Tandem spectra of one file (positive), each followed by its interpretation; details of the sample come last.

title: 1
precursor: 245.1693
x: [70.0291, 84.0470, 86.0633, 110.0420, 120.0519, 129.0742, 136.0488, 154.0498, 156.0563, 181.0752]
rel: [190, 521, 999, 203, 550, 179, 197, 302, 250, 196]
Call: Low-mass fragments fit 70.0291 C3H4NO+. Elutes at 86 s.

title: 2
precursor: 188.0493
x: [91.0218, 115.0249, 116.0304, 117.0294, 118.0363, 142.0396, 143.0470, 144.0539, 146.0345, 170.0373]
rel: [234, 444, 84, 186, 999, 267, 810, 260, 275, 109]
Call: Neutral losses: H2O to 170.0373. Elutes at 38 s.

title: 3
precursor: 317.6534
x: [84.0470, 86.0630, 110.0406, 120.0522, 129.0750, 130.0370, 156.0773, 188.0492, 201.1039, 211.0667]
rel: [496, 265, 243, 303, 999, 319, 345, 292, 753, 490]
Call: No annotation. Elutes at 80 s.

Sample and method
Organism listed for the study: Skin microbe isolates
Acquired on: impact HD
Extract: SPE HLB, 100% MeOH elution
Material: culture extract of skin isolate
Setting: human skin isolate
Medium: TSB
Project: Human Skin Microbiome Isolates
Keywords: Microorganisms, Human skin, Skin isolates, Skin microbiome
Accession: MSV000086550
